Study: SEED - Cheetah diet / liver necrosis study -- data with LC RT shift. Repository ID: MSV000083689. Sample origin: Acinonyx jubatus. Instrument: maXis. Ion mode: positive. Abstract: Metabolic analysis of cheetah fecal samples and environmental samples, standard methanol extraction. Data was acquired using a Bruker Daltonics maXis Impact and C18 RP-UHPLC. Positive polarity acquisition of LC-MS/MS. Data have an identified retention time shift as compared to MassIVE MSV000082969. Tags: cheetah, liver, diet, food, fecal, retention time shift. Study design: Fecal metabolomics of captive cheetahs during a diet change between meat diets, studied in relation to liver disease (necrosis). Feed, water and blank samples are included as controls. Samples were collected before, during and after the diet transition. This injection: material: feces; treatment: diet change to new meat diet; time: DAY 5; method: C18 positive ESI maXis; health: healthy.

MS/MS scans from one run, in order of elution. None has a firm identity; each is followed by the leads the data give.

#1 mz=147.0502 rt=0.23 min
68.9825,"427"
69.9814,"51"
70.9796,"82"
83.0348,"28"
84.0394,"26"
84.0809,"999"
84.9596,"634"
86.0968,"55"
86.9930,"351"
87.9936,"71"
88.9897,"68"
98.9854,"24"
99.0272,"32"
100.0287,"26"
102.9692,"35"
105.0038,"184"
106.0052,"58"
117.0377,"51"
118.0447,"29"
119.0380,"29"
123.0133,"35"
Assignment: Neutral losses: C3H6 to 105.0038. No confident formula. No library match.

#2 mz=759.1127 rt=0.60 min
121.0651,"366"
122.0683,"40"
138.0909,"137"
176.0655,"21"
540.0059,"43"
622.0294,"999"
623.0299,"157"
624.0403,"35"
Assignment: Low-mass fragments fit 138.0909 C8H12NO+, 121.0651 C8H9O+. No confident formula. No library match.

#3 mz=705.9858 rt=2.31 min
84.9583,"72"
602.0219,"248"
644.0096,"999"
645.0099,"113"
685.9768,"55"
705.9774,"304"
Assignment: No confident formula. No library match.

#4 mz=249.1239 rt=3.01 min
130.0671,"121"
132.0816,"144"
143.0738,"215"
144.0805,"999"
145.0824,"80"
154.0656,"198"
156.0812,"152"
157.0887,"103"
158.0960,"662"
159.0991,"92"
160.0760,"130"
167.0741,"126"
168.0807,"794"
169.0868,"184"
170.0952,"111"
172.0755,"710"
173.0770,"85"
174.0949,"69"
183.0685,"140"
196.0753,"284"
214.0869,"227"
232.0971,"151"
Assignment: Likely formula C13H16N2O3 ([M+H]+, ion C13H17N2O3+).
Candidates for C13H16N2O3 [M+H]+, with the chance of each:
- 2-amino-3-[2-(2-hydroxyethyl)-1H-indol-3-yl]propanoic acid, NC(Cc1c(CCO)[nH]c2ccccc12)C(=O)O 0.26
- NC(CC12COCC1Nc1ccccc12)C(=O)O 0.06
- NC(CC12CCOC1Nc1ccccc12)C(=O)O 0.04
- NC(CC12OCCC1Nc1ccccc12)C(=O)O 0.04
- something else 0.60
Peaks:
- 132.0816 C9H10N+
- 143.0738 C10H9N+•
- 144.0805 C10H10N+
- 154.0656 C11H8N+
- 156.0812 C11H10N+
- 157.0887 C11H11N+•
- 158.0960 C11H12N+
- 160.0760 C10H10NO+
- 168.0807 C12H10N+
- 172.0755 C11H10NO+
- 183.0685 C12H9NO+•
- 196.0753 C13H10NO+
- 214.0869 C13H12NO2+
- 232.0971 C13H14NO3+

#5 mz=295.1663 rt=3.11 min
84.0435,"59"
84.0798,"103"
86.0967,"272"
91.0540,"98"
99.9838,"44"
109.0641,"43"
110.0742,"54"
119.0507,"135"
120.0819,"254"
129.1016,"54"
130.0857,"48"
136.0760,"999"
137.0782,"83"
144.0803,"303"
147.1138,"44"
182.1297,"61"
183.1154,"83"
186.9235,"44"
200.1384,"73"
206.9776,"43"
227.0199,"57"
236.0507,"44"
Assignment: [M+H]+ of C15H22N2O4; a weak lead is H-Tyr-Ile-OH, CCC(C)C(NC(=O)C(N)Cc1ccc(O)cc1)C(=O)O or something close to it.
Candidates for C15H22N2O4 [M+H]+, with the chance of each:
- H-Tyr-Ile-OH, CCC(C)C(NC(=O)C(N)Cc1ccc(O)cc1)C(=O)O 0.19
- H-Tyr-Leu-OH, CC(C)CC(NC(=O)C(N)Cc1ccc(O)cc1)C(=O)O 0.09
- something else 0.72
Peaks:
- 84.0435 C4H6NO+
- 84.0798 C5H10N+
- 86.0967 C5H12N+
- 91.0540 C7H7+
- 109.0641 C7H9O+
- 129.1016 C6H13N2O+
- 130.0857 C6H12NO2+
- 136.0760 C8H10NO+
- 144.0803 C10H10N+
- 147.1138 C6H15N2O2+

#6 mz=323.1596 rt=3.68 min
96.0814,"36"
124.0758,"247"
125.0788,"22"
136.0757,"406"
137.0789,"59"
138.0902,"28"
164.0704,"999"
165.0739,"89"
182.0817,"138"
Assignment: Tentative composition C16H23N2O5+.
Peaks:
- 124.0758 C7H10NO+
- 136.0757 C8H10NO+
- 164.0704 C9H10NO2+
- 182.0817 C9H12NO3+

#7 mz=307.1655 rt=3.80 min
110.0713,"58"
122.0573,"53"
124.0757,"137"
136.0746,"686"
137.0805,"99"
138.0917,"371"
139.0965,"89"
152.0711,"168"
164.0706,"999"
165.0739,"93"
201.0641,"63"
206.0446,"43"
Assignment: Composition C16H23N2O4+; not identified further. This scan alone may not settle the call.
Peaks:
- 124.0757 C7H10NO+
- 138.0917 C8H12NO+
- 152.0711 C8H10NO2+
- 164.0706 C9H10NO2+
- 206.0446 C10H8NO4+

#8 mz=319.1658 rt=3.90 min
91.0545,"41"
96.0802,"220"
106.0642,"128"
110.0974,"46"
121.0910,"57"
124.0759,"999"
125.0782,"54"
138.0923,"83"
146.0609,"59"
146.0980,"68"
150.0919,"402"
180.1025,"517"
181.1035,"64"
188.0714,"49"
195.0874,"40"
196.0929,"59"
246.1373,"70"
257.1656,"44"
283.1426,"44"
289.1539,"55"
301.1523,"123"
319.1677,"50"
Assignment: Tentative composition C17H23N2O4+.
Peaks:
- 91.0545 C7H7+
- 96.0802 C6H10N+
- 106.0642 C7H8N+
- 110.0974 C7H12N+
- 124.0759 C7H10NO+
- 138.0923 C8H12NO+
- 146.0609 C9H8NO+
- 150.0919 C9H12NO+
- 180.1025 C10H14NO2+
- 188.0714 C11H10NO2+
- 257.1656 C16H21N2O+
- 289.1539 C16H21N2O3+
- 319.1677 C17H23N2O4+ (precursor)

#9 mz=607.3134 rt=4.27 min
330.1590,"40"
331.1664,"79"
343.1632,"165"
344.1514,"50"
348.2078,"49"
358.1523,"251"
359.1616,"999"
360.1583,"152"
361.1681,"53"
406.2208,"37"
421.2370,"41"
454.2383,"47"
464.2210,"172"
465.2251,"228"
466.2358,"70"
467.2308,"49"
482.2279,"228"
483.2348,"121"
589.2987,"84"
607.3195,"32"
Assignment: Likely formula C33H42N4O7 ([M+H]+, ion C33H43N4O7+). Class: Tetrapyrroles and derivatives.
Peaks:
- 343.1632 C16H25NO7+•
- 348.2078 C22H26N3O+
- 358.1523 C19H22N2O5+•
- 360.1583 C21H20N4O2+•
- 421.2370 C27H33O4+
- 454.2383 C30H32NO3+
- 464.2210 C31H30NO3+
- 465.2251 C26H31N3O5+•
- 482.2279 C26H32N3O6+
- 607.3195 C33H43N4O7+ (precursor)

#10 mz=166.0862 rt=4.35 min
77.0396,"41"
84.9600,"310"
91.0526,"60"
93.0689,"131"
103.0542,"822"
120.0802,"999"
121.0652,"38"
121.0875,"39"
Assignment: Tentatively Phenylalanine, NC(Cc1ccccc1)C(=O)O (C9H11NO2, [M+H]+).
Candidates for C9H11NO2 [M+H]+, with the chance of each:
- Phenylalanine, NC(Cc1ccccc1)C(=O)O 0.67
- something else 0.33
Peaks:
- 77.0396 C6H5+
- 93.0689 C7H9+
- 103.0542 C8H7+
- 120.0802 C8H10N+

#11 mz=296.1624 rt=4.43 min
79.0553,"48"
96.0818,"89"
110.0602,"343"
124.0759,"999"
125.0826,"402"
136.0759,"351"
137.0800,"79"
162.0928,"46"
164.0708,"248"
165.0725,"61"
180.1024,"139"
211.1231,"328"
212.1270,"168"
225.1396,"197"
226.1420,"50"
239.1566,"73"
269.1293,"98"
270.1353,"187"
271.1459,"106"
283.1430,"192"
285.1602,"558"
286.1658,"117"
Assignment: Low-mass fragments fit 136.0759 C8H10NO+, 125.0826 C5H9N4+, 124.0759 C7H10NO+, 110.0602 C6H8NO+. No confident formula. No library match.

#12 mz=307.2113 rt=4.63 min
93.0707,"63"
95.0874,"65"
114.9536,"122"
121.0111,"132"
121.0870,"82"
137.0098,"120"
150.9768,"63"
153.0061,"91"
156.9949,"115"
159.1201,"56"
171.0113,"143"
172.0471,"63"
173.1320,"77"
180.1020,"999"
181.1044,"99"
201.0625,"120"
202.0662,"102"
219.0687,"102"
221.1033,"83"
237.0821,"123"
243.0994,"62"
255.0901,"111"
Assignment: No confident formula. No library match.

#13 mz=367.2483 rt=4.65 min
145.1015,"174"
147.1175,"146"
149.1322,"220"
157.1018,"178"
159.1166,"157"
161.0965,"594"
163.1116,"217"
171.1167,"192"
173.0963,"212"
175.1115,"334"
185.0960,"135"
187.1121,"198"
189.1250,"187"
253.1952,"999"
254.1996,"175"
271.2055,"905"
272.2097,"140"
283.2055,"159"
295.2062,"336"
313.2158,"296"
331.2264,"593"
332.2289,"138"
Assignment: Tentatively Cortolone, CC12CCC(O)CC1CCC1C2C(=O)CC2(C)C1CCC2(O)C(O)CO (C21H34O5, [M+H]+). Class: Steroids and steroid derivatives.
Candidates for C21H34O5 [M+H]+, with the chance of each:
- Cortolone, CC12CCC(O)CC1CCC1C2C(=O)CC2(C)C1CCC2(O)C(O)CO 0.56
- something else 0.44
Peaks:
- 145.1015 C11H13+
- 147.1175 C11H15+
- 149.1322 C11H17+
- 157.1018 C12H13+
- 159.1166 C12H15+
- 161.0965 C11H13O+
- 163.1116 C11H15O+
- 171.1167 C13H15+
- 173.0963 C12H13O+
- 175.1115 C12H15O+
- 185.0960 C13H13O+
- 187.1121 C13H15O+
- 253.1952 C19H25+
- 271.2055 C19H27O+
- 283.2055 C20H27O+
- 295.2062 C21H27O+
- 313.2158 C21H29O2+
- 331.2264 C21H31O3+

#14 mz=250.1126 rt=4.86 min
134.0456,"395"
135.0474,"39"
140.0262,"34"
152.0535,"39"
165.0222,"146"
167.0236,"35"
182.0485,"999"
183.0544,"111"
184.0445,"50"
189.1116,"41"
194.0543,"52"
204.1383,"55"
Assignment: Composition C11H16N5S+; not identified further. This scan alone may not settle the call.

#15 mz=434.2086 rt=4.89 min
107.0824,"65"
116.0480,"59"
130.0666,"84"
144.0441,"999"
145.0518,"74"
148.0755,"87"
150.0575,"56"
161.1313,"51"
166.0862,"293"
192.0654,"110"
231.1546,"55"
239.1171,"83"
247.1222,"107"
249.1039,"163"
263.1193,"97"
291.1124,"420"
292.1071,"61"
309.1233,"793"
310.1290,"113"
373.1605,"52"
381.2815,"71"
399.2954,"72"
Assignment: Likely formula C25H27N3O4 ([M+H]+, ion C25H28N3O4+).
Peaks:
- 107.0824 C3H11N2O2+
- 144.0441 C9H6NO+
- 148.0755 C9H10NO+
- 166.0862 C9H12NO2+
- 192.0654 C10H10NO3+
- 239.1171 C15H15N2O+
- 247.1222 C17H15N2+
- 291.1124 C18H15N2O2+
- 292.1071 C17H14N3O2+
- 309.1233 C18H17N2O3+

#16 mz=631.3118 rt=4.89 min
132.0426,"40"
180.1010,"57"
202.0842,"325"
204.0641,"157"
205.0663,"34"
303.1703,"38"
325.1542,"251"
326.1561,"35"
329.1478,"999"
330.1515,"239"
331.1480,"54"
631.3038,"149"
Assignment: Tentative composition C33H44N4NaO7+.
Candidates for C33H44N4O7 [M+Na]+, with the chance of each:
- CCC1=C(C)C(Cc2[nH]c(Cc3[nH]c(CC4NC(=O)C(C)=C4CCO)c(C)c3CCC(=O)O)c(CCC(=O)O)c2C)NC1=O 0.25
- something else 0.75
Peaks:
- 202.0842 C10H13NNaO2+
- 325.1542 C19H21N2O3+
- 329.1478 C16H22N2NaO4+
- 631.3038 C33H44N4NaO7+ (precursor)

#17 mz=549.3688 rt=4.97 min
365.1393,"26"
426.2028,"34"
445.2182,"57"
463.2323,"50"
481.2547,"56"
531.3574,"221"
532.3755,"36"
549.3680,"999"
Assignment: Neutral losses: H2O to 531.3574. Formula candidates: C34H49N2O4+ 0.59. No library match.

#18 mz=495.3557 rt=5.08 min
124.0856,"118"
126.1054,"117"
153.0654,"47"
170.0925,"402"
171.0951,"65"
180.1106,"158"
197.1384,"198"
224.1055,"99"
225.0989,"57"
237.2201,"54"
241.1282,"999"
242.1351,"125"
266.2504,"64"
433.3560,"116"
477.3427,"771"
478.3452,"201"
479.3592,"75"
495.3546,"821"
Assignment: Likely formula C26H46N4O5 ([M+H]+, ion C26H47N4O5+).

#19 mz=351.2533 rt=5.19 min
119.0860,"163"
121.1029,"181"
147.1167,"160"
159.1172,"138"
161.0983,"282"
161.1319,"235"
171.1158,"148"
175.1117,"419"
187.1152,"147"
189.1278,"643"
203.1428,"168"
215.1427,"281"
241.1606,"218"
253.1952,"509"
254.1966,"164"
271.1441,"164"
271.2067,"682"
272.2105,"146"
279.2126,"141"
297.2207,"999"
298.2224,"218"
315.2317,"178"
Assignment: Tentatively Pregnanetriolone, CC(O)C1(O)CCC2C3CCC4CC(O)CCC4(C)C3C(=O)CC21C (C21H34O4, [M+H]+).

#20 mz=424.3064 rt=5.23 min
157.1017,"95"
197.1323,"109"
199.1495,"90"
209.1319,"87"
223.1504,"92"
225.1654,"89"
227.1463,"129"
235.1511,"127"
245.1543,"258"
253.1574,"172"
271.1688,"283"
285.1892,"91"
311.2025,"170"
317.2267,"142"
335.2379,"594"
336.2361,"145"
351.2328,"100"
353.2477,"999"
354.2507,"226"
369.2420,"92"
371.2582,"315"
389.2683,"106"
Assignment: Tentatively 7-Ketodeoxycholic acid, CC(CCC(=O)O)C1CCC2C3C(=O)CC4CC(O)CCC4(C)C3CC(O)C12C (C24H38O5, [M+NH4]+).
Candidates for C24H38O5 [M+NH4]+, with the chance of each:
- 7-Ketodeoxycholic acid, CC(CCC(=O)O)C1CCC2C3C(=O)CC4CC(O)CCC4(C)C3CC(O)C12C 0.65
- something else 0.35
Peaks:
- 157.1017 C12H13+
- 197.1323 C15H17+
- 209.1319 C16H17+
- 335.2379 C24H31O+
- 353.2477 C24H33O2+
- 371.2582 C24H35O3+
- 389.2683 C24H37O4+

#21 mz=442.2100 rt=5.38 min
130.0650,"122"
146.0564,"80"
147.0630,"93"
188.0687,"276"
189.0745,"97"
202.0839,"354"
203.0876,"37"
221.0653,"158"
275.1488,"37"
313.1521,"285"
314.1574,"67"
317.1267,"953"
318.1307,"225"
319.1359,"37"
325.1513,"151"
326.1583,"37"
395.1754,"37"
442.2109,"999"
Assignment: Likely formula C25H29N3O3 ([M+Na]+, ion C25H29N3NaO3+).
Peaks:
- 130.0650 C9H8N+
- 146.0564 C4H8N3O3+
- 188.0687 C9H11NNaO2+
- 202.0839 C10H13NNaO2+
- 313.1521 C16H22N2NaO3+
- 317.1267 C18H18N2NaO2+
- 325.1513 C17H22N2NaO3+
- 442.2109 C25H29N3NaO3+ (precursor)

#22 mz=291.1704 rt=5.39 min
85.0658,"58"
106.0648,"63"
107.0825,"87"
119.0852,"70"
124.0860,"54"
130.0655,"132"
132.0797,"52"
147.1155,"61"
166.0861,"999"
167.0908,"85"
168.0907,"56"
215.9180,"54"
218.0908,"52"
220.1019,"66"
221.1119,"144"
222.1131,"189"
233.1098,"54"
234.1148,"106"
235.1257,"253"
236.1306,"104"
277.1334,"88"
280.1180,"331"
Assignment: Low-mass fragments fit 130.0655 C9H8N+, 119.0852 C9H11+, 106.0648 C7H8N+. No confident formula. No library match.
